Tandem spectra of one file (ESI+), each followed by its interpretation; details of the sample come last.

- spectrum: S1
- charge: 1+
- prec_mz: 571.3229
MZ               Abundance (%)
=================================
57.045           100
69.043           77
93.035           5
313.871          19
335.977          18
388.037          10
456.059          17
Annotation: Ion formula probably C28H52KO9+. Another ion of the same compound would help confirm this. Much of the strong signal is not assigned to this ion. tR 2.6 min.

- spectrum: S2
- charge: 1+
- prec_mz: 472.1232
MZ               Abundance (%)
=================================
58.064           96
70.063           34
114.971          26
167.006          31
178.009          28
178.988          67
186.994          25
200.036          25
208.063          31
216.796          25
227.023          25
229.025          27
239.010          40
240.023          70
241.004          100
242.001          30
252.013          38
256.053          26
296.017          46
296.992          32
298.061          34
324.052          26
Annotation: Fragments with one fitting formula: 58.064 C3H8N+. tR 0.9 min.

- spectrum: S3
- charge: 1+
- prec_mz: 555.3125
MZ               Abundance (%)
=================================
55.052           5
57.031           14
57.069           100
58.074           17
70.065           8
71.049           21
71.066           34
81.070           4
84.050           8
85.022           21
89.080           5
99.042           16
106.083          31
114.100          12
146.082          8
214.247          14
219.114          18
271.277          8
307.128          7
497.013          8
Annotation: Fragments with one fitting formula: 70.065 C4H8N+, 57.069 C4H9+. tR 2.2 min.

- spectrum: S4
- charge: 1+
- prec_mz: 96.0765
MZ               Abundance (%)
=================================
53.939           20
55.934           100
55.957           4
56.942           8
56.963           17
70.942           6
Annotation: Reads as inorganic or metal-containing ion. Confidence 0.80. tR 0.5 min.

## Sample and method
Organism: Antarctic bacteria
Mass spectrometer: Agilent QTOF
Medium: CGA
Treatment: lipopolysaccharide (LPS)
Dataset: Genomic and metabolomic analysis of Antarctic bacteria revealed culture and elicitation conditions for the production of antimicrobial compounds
Keywords: Metabolome, Antarctic, Bacteria
Repository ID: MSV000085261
